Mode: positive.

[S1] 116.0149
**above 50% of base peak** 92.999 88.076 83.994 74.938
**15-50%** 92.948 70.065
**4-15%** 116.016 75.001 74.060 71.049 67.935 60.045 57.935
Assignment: No formula scored well. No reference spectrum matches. Observed at 2.5 min.

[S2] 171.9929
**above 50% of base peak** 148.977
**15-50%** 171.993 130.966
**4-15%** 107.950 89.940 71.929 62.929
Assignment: Likely inorganic or metal-containing ion. Confidence 0.80. Observed at 2.5 min.

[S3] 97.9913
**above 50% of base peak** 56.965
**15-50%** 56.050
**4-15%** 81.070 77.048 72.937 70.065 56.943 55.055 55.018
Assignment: No formula scored well. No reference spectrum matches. Observed at 2.6 min.

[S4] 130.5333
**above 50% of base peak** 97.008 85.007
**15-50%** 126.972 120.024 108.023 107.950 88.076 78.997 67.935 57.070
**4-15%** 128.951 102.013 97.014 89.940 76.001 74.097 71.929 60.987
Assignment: No formula scored well. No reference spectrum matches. Observed at 2.7 min.

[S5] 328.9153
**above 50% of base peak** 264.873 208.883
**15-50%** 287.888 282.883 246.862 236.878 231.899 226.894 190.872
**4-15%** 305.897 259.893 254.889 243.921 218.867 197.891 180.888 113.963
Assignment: Likely inorganic or metal-containing ion. Confidence 0.80. Observed at 2.7 min.

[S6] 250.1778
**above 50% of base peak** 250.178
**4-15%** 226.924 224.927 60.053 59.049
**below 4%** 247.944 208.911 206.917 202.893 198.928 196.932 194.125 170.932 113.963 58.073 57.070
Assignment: Composition C13H25NNaO2+; not identified further. This ion alone may not settle the call. Observed at 2.7 min.

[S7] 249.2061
**above 50% of base peak** 59.049 [C3H7O+ (loss of C10H22O3)]
**15-50%** 225.910 202.894 193.122 57.070 [C4H9+ (loss of C9H20O4)]
**4-15%** 212.890 173.154 [C10H21O2+ (loss of C3H8O2)] 62.929
Assignment: Likely formula C13H28O4 ([M+H]+, ion C13H29O4+). Confidence 0.89. Observed at 2.7 min.
Possible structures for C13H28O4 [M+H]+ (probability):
- Tripropylene glycol butyl ether, CCCCOC(CC)OC(C)COC(O)CC, p=0.20
- CC(C)(C)OCCCOCCCOCCCO, p=0.08
- 3-[3-(3-butoxypropoxy)propoxy]propan-1-ol, CCCCOCCCOCCCOCCCO, p=0.07
- 1-[1-(1-butoxypropan-2-yloxy)propan-2-yloxy]propan-1-ol, CCCCOCC(C)OCC(C)OC(O)CC, p=0.07
- 2-[2-ethyl-2-(2-hydroxyethoxymethyl)hexoxy]ethanol, CCCCC(CC)(COCCO)COCCO, p=0.03
- other, p=0.55

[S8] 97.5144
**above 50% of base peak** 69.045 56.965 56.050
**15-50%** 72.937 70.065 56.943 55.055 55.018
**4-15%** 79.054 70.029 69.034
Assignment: No formula scored well. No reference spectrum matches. Observed at 2.7 min.

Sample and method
MS platform: Q Exactive
This injection: method: Q Exactive, positive mode, ddMS2; run type: blank
Title: Mice GIMap Oesophagus Positive
